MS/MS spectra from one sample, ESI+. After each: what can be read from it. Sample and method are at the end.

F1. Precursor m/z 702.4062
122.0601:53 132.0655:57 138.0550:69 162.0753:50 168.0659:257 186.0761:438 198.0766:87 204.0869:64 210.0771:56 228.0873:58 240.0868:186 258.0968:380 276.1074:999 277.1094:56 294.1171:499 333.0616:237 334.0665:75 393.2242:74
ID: Ion formula probably C35H60NO13+. (p = 0.56). tR 3.6 min.
Peak formulas, by exact mass: 333.0616: C16H13O8+ | 294.1171: C11H20NO8+ | 276.1074: C11H18NO7+ | 258.0968: C11H16NO6+ | 240.0868: C11H14NO5+ | 228.0873: C10H14NO5+ | 210.0771: C10H12NO4+ | 204.0869: C8H14NO5+ | 198.0766: C9H12NO4+ | 186.0761: C8H12NO4+ | 168.0659: C8H10NO3+ | 162.0753: C6H12NO4+ | 138.0550: C7H8NO2+ | 132.0655: C5H10NO3+ | 122.0601: C7H8NO+

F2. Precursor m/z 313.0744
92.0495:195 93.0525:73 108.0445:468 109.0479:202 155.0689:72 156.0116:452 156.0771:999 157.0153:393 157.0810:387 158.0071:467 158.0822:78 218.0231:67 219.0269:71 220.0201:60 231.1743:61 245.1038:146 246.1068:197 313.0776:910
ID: Fragments with one fitting formula: 108.0445 C6H6NO+, 92.0495 C6H6N+. Formula candidates: C9H14N4NaO7+ 0.09. tR 3.6 min.

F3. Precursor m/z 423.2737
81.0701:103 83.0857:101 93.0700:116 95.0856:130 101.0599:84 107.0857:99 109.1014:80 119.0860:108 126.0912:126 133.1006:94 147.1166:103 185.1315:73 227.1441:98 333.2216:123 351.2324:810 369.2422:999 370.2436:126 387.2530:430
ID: C24H39O6+; most likely C24H38O6 as [M+H]+. No structure assigned. Class: Steroids and steroid derivatives. A better scan would help confirm this. (p = 0.87). tR 3.7 min.
Peak formulas, by exact mass: 387.2530: C24H35O4+ loss of 2 H2O | 369.2422: C24H33O3+ loss of 3 H2O | 351.2324: C24H31O2+ loss of H8O4 | 333.2216: C24H29O+ loss of H10O5 | 227.1441: C16H19O+ loss of C8H20O5 | 147.1166: C11H15+ | 133.1006: C10H13+ | 119.0860: C9H11+ | 109.1014: C8H13+ | 107.0857: C8H11+ | 101.0599: C5H9O2+ | 95.0856: C7H11+ | 93.0700: C7H9+ | 83.0857: C6H11+ | 81.0701: C6H9+
Structure candidates for C24H38O6 [M+H]+, most likely first: CC(CCC(=O)O)C1CCC2C3C(O)CC4CC(O)CCC4(C)C3C(=O)C(O)C12C, p=0.21 | CC(CCC(=O)O)C1CCC2C3C(=O)C(O)C4CC(O)CCC4(C)C3CC(O)C12C, p=0.09 | CC(CCC(=O)O)C1CCC2C3C(O)CC4CC(O)CCC4(C)C3CC(=O)OC12C, p=0.05 | none of these, p=0.65

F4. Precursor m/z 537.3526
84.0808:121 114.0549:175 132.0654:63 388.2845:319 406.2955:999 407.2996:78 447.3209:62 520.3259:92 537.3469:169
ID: Formula candidates: C29H49N2O7+ 0.90. If C29H49N2O7+: fragments: 520.3259 C29H46NO7+, 447.3209 C26H43N2O4+, 406.2955 C24H40NO4+, 388.2845 C24H38NO3+, 132.0654 C5H10NO3+, 114.0549 C5H8NO2+, 84.0808 C5H10N+. tR 3.7 min.

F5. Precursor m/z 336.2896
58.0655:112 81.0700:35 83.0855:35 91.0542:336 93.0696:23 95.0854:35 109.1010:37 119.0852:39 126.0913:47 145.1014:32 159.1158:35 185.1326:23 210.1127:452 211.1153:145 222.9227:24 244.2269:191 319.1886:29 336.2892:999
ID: C21H38NO2+; most likely C21H38NO2 as [M]+. No structure assigned. Class: Benzene and substituted derivatives. (p = 0.93). tR 3.8 min.
Peak formulas, by exact mass: 336.2892: C21H38NO2+ precursor | 244.2269: C14H30NO2+ loss of C7H8 | 145.1014: C11H13+ loss of C10H25NO2 | 126.0913: C7H12NO+ | 119.0852: C9H11+ | 109.1010: C8H13+ | 95.0854: C7H11+ | 93.0696: C7H9+ | 91.0542: C7H7+ | 83.0855: C6H11+ | 81.0700: C6H9+ | 58.0655: C3H8N+
Structure candidates for C21H38NO2 [M]+, most likely first: C[N+](C)(CCCCCCCCCCC(O)CO)Cc1ccccc1 (in silico), p=0.21 | none of these, p=0.79

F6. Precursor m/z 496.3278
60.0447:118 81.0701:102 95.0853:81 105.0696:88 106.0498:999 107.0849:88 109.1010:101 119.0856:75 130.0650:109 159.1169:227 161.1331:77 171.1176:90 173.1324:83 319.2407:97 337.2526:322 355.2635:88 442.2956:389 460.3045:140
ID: [M+H]+ of C27H45NO7; probably Ser-CA, CC(CCC(=O)NC(CO)C(=O)O)C1CCC2C3C(O)CC4CC(O)CCC4(C)C3CC(O)C12C or a near isomer. Class: Steroids and steroid derivatives. (p = 0.86). tR 3.9 min.
Peak formulas, by exact mass: 460.3045: C27H42NO5+ loss of 2 H2O | 442.2956: C27H40NO4+ loss of 3 H2O | 355.2635: C24H35O2+ loss of C3H11NO5 | 337.2526: C24H33O+ loss of C3H13NO6 | 319.2407: C24H31+ loss of C3H15NO7 | 173.1324: C13H17+ | 171.1176: C13H15+ | 161.1331: C12H17+ | 159.1169: C12H15+ | 130.0650: C9H8N+ | 119.0856: C9H11+ | 109.1010: C8H13+ | 107.0849: C8H11+ | 106.0498: C3H8NO3+ | 105.0696: C8H9+ | 95.0853: C7H11+ | 81.0701: C6H9+ | 60.0447: C2H6NO+

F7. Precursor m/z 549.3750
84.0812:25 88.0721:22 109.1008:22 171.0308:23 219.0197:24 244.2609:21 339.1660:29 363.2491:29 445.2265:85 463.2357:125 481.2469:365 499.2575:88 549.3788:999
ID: Fragments with one fitting formula: 109.1008 C8H13+, 84.0812 C5H10N+. tR 3.9 min.

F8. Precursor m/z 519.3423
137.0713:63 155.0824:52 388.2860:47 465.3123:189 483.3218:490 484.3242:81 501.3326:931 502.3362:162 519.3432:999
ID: C29H47N2O6+; most likely C29H46N2O6 as [M+H]+. No structure assigned. A better scan would help confirm this. (p = 0.71). tR 4.1 min.
Peak formulas, by exact mass: 519.3432: C29H47N2O6+ precursor | 501.3326: C29H45N2O5+ loss of H2O | 483.3218: C29H43N2O4+ loss of 2 H2O | 465.3123: C29H41N2O3+ loss of 3 H2O | 388.2860: C24H38NO3+ loss of C5H9NO3 | 155.0824: C7H11N2O2+ | 137.0713: C7H9N2O+

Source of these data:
Species: Rattus norvegicus
Mass spectrometer: maXis
Method: C18 reverse-phase LC-MS/MS, positive polarity
Material: feces
Title: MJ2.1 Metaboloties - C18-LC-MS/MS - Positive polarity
